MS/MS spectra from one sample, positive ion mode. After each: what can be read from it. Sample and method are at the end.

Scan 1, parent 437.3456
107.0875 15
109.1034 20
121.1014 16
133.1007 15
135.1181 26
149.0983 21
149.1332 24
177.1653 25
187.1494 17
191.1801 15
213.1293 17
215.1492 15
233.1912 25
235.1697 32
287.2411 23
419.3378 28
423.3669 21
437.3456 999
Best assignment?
By mass alone: 149.1332 C11H17+, 121.1014 C9H13+. Formula: undetermined. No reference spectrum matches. tR 8.9 min.

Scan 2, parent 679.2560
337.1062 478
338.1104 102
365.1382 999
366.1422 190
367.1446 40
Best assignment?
Candidate ion formulas, none certain: C33H43O15+, score 0.20; C40H39O10+, score 0.12. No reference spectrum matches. tR 9.7 min.

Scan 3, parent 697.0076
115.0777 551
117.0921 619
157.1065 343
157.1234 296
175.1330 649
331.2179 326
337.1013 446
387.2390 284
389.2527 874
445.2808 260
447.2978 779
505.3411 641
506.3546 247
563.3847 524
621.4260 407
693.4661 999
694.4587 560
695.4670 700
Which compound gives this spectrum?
By mass alone: 117.0921 C6H13O2+. Formula: undetermined. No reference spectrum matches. tR 9.1 min.

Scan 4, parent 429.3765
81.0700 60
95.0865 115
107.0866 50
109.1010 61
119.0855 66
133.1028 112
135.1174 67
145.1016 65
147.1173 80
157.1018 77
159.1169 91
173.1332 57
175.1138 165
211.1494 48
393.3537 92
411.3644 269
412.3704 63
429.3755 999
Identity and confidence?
Ion C29H49O2+, likely [M+H]+ of C29H48O2; structure open. (p = 0.71). tR 9.4 min.
Candidates for C29H48O2 [M+H]+, with the chance of each: 6alpha-hydroxystigmast-4-en-3-one, CCC(CCC(C)C1CCC2C3CC(O)C4=CC(=O)CCC4(C)C3CCC12C)C(C)C: 12%; CCC(CCC(C)C1CCC2C3C(=O)C=C4CC(O)CCC4(C)C3CCC12C)C(C)C: 8%; other: 80%
Peaks: m/z 81.0700 C6H9+; m/z 95.0865 C7H11+; m/z 107.0866 C8H11+; m/z 109.1010 C8H13+; m/z 119.0855 C9H11+; m/z 135.1174 C10H15+; m/z 145.1016 C11H13+; m/z 147.1173 C11H15+; m/z 157.1018 C12H13+; m/z 159.1169 C12H15+; m/z 173.1332 C13H17+; m/z 211.1494 C16H19+; m/z 393.3537 C29H45+; m/z 411.3644 C29H47O+; m/z 429.3755 C29H49O2+ precursor

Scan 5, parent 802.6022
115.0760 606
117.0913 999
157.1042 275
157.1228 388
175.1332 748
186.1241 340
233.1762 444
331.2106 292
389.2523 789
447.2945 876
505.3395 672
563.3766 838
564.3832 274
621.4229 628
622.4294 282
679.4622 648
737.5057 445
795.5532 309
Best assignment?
Formula: undetermined. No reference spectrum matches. tR 9.8 min.

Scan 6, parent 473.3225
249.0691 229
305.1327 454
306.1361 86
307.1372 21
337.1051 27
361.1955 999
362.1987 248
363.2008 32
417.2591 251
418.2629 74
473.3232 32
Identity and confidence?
Precursor loses C4H8 to 417.2591. Candidate ion formulas, none certain: C24H45N2O7+, score 0.19. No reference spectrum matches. tR 9.3 min.

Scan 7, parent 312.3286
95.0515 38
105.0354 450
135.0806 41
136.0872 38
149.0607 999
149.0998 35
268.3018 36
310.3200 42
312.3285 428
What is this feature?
Ion formula probably C20H42NO+. This scan alone may not settle the call. Some main peaks are unassigned, so the spectrum may be mixed. tR 9.1 min.

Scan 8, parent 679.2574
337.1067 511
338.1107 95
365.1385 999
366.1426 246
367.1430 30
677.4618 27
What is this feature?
Candidate ion formulas, none certain: C33H43O15+, score 0.28. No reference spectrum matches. tR 9.1 min.

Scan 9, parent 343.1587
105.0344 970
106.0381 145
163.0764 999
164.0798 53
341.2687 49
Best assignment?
[M+H]+ of C20H22O5; a weak lead is Di(propylene glycol) dibenzoate, CC(COCC(C)OC(=O)c1ccccc1)OC(=O)c1ccccc1 or something close to it. This scan alone may not settle the call. (p = 0.60). tR 8.9 min.
Candidates for C20H22O5 [M+H]+, with the chance of each: Di(propylene glycol) dibenzoate, CC(COCC(C)OC(=O)c1ccccc1)OC(=O)c1ccccc1: 44%; 3-(3-benzoyloxypropoxy)propyl benzoate, O=C(OCCCOCCCOC(=O)c1ccccc1)c1ccccc1: 20%; 2-(2-benzoyloxypropoxy)propyl benzoate, CC(COC(=O)c1ccccc1)OCC(C)OC(=O)c1ccccc1: 13%; 3-(2-benzoyloxypropoxy)propyl benzoate, CC(COCCCOC(=O)c1ccccc1)OC(=O)c1ccccc1: 8%; other: 15%
Peaks: m/z 105.0344 C7H5O+; m/z 163.0764 C10H11O2+

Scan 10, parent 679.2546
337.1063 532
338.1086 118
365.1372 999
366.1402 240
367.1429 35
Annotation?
Candidate ion formulas, none certain: C33H43O15+, score 0.17; C40H39O10+, score 0.12. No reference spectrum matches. tR 10.2 min.

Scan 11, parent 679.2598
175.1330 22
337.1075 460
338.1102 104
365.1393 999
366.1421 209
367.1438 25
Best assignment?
Candidate ion formulas, none certain: C33H43O15+, score 0.44; C31H44NaO15+, score 0.11. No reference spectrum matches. tR 9.0 min.

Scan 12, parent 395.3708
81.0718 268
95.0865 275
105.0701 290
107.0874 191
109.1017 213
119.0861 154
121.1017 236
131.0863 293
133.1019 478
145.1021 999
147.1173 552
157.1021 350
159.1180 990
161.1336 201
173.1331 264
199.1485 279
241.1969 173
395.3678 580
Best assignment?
Ion formula probably C29H47+. Class: Steroids and steroid derivatives. (p = 0.88). tR 9.2 min.
Candidates, with the chance of each: Ikshusterol, CCC(CCC(C)C1CCC2C3C(O)C=C4CC(O)CCC4(C)C3CCC12C)C(C)C as [M+H-2H2O]+: 19%; Stigmast-4-ene-3,6-diol, CCC(CCC(C)C1CCC2C3CC(O)C4=CC(O)CCC4(C)C3CCC12C)C(C)C as [M+H-2H2O]+: 4%; CCC(CCC(C)C1CCC2C3C=CC4=CC=CCC4(C)C3CCC12C)C(C)C as [M+H]+: 4%; other: 73%
Peaks: m/z 95.0865 C7H11+; m/z 105.0701 C8H9+; m/z 109.1017 C8H13+; m/z 119.0861 C9H11+; m/z 121.1017 C9H13+; m/z 131.0863 C10H11+; m/z 133.1019 C10H13+; m/z 145.1021 C11H13+; m/z 147.1173 C11H15+; m/z 157.1021 C12H13+; m/z 173.1331 C13H17+; m/z 199.1485 C15H19+; m/z 395.3678 C29H47+ precursor

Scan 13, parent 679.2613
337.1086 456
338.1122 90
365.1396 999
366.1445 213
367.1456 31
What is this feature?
Candidate ion formulas, none certain: C33H43O15+, score 0.32. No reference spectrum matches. tR 8.7 min.

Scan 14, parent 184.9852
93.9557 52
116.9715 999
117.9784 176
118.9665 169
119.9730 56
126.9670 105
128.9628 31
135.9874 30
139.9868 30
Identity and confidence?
Likely inorganic or metal-containing ion. (p = 0.80). tR 11.0 min.

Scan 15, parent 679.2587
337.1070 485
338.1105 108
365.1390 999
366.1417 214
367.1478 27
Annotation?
Candidate ion formulas, none certain: C33H43O15+, score 0.38. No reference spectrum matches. tR 9.2 min.

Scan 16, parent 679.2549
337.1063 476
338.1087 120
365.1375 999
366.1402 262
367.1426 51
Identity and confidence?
Candidate ion formulas, none certain: C40H39O10+, score 0.17. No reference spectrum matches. tR 10.7 min.

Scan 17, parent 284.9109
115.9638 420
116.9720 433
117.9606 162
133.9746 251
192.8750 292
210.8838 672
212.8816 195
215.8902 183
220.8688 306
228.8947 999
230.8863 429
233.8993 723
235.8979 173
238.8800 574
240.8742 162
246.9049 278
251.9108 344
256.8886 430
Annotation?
Likely inorganic or metal-containing ion. (p = 0.80). tR 10.6 min.

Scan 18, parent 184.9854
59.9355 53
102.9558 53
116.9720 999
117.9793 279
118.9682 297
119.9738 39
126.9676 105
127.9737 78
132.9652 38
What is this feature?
Likely inorganic or metal-containing ion. (p = 0.80). tR 10.6 min.

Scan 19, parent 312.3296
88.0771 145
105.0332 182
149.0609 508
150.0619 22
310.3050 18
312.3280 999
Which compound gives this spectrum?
Composition C20H42NO+; not identified further. This scan alone may not settle the call. tR 8.9 min.

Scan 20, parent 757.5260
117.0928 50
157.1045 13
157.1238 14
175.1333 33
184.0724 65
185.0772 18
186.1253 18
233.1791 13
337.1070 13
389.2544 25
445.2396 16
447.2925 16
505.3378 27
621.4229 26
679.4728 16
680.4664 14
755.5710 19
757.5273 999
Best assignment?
Ion formula probably C42H75N2NaO6P+. This ion alone may not settle the call. (p = 0.87). tR 9.4 min.
Peaks: m/z 679.4728 C36H69N2NaO6P+; m/z 757.5273 C42H75N2NaO6P+ precursor

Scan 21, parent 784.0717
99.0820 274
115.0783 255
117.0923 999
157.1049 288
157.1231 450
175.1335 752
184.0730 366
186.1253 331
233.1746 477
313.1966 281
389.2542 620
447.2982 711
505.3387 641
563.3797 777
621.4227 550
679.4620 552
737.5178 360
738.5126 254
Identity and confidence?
By mass alone: 157.1231 C9H17O2+, 117.0923 C6H13O2+. Formula: undetermined. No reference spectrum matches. tR 9.6 min.

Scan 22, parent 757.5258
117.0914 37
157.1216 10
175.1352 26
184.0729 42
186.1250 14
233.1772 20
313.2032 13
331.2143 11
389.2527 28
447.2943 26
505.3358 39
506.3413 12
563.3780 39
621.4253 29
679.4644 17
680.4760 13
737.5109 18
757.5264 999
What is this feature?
Ion formula probably C42H75N2NaO6P+. This ion alone may not settle the call. (p = 0.87). tR 9.4 min.
Peaks: m/z 117.0914 C6H13O2+; m/z 157.1216 C9H17O2+; m/z 757.5264 C42H75N2NaO6P+ precursor

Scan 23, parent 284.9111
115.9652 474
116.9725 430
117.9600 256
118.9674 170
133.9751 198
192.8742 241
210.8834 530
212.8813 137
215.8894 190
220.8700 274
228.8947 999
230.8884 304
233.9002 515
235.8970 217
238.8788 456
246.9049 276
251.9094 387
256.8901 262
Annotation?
Likely inorganic or metal-containing ion. (p = 0.80). tR 10.1 min.

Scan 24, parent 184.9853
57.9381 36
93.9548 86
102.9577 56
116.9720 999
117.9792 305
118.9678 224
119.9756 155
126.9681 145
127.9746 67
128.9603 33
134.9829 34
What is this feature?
Likely inorganic or metal-containing ion. (p = 0.80). tR 10.8 min.

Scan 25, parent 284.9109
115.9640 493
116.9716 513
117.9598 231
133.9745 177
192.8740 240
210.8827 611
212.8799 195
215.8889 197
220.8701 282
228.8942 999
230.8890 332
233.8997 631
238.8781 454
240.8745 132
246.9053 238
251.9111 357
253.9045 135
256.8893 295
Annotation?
Likely inorganic or metal-containing ion. (p = 0.80). tR 11.1 min.

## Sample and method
Organism: Homo sapiens
MS platform: maXis
Preparation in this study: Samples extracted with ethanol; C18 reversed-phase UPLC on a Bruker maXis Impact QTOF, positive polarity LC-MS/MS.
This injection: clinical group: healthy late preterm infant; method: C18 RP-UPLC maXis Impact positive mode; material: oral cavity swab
